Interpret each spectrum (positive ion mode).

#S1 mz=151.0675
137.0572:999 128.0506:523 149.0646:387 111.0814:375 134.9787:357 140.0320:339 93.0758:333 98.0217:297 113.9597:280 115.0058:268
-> Not annotated. RT = 3.4 min

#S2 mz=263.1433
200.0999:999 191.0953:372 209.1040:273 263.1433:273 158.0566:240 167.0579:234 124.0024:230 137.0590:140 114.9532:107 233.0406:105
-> Unassigned. RT = 3.3 min

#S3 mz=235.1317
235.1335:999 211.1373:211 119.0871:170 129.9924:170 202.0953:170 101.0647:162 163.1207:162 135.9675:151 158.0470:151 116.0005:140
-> No confident match or formula. RT = 3.5 min

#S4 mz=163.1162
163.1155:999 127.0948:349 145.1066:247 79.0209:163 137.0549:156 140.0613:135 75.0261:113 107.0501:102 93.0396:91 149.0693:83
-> Tentative composition C8H19OS+. The call may need more than this one scan. RT = 3.2 min

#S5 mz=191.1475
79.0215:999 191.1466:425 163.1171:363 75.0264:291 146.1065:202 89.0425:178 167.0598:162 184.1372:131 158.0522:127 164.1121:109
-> Tentative composition C10H23OS+. RT = 3.4 min.
Peak formulas, by exact mass: 75.0264 C3H7S+ loss of C7H16O | 79.0215 C2H7OS+ loss of C8H16 | 89.0425 C4H9S+ loss of C6H14O | 191.1466 precursor
Structure candidates for C10H22OS [M+H]+, most likely first: 2-(Octylthio)ethanol, CCCCCCCCSCCO: 47% | not listed: 53%

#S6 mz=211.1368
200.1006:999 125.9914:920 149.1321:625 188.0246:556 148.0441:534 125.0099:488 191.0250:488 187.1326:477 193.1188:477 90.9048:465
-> By mass alone: 149.1321 C11H17+. RT = 3.3 min

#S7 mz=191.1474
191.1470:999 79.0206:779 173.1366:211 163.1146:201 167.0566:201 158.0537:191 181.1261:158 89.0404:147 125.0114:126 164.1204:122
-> Tentative composition C10H23OS+. RT = 3.6 min

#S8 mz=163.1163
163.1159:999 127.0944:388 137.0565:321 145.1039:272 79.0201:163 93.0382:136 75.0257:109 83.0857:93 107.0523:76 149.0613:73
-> Precursor loses 2 H2O to 127.0944, C4H8 to 107.0523. RT = 3.2 min

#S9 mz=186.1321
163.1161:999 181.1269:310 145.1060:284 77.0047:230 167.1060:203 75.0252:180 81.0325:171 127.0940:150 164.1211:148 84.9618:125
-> Unassigned. RT = 3.2 min

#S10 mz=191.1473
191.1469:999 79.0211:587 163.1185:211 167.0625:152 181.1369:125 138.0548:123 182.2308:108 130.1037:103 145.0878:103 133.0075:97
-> Tentative composition C10H23OS+. RT = 3.4 min

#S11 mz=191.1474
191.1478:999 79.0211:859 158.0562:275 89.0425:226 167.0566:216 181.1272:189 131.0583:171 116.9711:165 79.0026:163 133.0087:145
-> Tentative composition C10H23OS+. RT = 3.4 min

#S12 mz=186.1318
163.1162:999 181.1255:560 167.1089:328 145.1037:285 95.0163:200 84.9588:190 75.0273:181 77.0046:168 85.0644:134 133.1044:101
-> No confident match or formula. RT = 3.2 min

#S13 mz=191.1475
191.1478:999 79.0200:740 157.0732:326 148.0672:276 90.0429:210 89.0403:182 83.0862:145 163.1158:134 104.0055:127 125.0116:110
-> Tentative composition C10H23OS+. A better scan would help confirm this. RT = 3.4 min

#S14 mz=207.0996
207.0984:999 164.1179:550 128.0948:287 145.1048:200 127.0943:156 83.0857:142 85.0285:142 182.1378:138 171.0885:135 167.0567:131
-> By mass alone: 85.0285 C4H5O2+, 83.0857 C6H11+. RT = 3.2 min

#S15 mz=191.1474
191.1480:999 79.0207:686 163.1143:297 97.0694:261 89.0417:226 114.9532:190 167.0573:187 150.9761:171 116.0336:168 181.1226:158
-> Tentative composition C10H23OS+. Some main peaks are unassigned, so the spectrum may be mixed. RT = 3.4 min

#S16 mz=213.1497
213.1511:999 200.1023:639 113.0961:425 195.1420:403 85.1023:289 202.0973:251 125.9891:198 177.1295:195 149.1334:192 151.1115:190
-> Precursor loses 2 H2O to 177.1295, CH2O2 + H2O to 149.1334. By mass alone: 149.1334 C11H17+, 85.1023 C6H13+. RT = 3.6 min

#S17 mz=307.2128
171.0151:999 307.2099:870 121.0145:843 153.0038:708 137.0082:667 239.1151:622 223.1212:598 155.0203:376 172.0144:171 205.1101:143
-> Not annotated. RT = 3.6 min

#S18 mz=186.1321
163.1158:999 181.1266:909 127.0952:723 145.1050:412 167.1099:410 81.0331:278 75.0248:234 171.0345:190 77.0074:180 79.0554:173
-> Not annotated. RT = 3.2 min

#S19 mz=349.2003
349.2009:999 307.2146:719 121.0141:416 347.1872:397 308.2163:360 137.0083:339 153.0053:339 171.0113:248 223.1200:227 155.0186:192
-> No annotation. RT = 3.3 min

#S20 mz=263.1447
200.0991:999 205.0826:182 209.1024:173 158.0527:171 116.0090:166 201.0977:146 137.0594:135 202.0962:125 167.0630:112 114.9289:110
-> Unassigned. RT = 3.4 min

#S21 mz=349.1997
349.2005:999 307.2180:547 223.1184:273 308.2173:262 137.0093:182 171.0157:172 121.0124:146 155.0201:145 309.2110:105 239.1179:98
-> No confident match or formula. RT = 3.3 min

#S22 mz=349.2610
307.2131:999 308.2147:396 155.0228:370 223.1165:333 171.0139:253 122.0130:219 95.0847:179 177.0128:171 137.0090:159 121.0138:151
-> Precursor loses C3H6 to 307.2131. RT = 3.2 min

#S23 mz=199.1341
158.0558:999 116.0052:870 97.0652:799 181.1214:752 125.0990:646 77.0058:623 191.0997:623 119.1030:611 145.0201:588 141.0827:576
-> Tentative composition C11H19O3+. A better scan would help confirm this. Some main peaks are unassigned, so the spectrum may be mixed. RT = 3.6 min

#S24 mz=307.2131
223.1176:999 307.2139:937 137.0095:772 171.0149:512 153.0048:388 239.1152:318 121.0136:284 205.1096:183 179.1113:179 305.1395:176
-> Unassigned. RT = 3.2 min

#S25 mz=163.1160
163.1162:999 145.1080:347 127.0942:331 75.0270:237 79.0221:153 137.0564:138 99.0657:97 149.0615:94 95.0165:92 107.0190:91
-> Tentative composition C8H19OS+. The call may need more than this one scan. RT = 3.2 min

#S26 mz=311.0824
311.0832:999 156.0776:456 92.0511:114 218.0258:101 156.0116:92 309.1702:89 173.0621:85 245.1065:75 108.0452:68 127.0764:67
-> Tentatively Sulfadimethoxine, COc1cc(NS(=O)(=O)c2ccc(N)cc2)nc(OC)n1 (C12H14N4O4S, [M+H]+). Likely class: Benzene and substituted derivatives. RT = 3.3 min.
Peak formulas, by exact mass: 108.0452 C6H6NO+ | 127.0764 C7H11O2+ loss of C5H4N4O2S | 156.0116 C6H6NO2S+ loss of C6H9N3O2 | 156.0776 C6H10N3O2+ loss of C6H5NO2S | 218.0258 C9H6N4OS+• | 311.0832 precursor
Structure candidates for C12H14N4O4S [M+H]+, most likely first: Sulfadimethoxine, COc1cc(NS(=O)(=O)c2ccc(N)cc2)nc(OC)n1: 58% | Sulfadoxine, COc1ncnc(NS(=O)(=O)c2ccc(N)cc2)c1OC: 12% | sulphamoprine, COc1cc(OC)nc(NS(=O)(=O)c2ccc(N)cc2)n1: 12% | COc1cc(NS(=O)(=O)c2ccc(N)cc2)nc(CO)n1 (in silico): 3% | not listed: 15%

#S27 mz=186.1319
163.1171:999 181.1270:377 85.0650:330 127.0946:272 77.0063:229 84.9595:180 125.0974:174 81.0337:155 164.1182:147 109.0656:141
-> Not annotated. RT = 3.1 min

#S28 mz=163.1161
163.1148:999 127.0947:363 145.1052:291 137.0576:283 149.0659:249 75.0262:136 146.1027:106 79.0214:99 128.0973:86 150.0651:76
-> Tentative composition C8H19OS+. The call may need more than this one scan. RT = 3.2 min

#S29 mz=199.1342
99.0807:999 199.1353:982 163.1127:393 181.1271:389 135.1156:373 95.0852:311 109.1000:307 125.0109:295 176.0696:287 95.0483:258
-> Precursor loses 2 H2O to 163.1127. By mass alone: 95.0852 C7H11+. RT = 3.3 min

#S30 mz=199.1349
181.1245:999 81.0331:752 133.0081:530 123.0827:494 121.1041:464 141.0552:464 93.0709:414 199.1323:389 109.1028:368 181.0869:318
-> Precursor loses H2O to 181.1245. By mass alone: 141.0552 C7H9O3+, 93.0709 C7H9+. RT = 3.5 min

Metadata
Acquired on: maXis
This injection: run type: blank
Project: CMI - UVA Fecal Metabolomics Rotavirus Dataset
Tags: CMI, GNPS, Fecal, Metabolomics
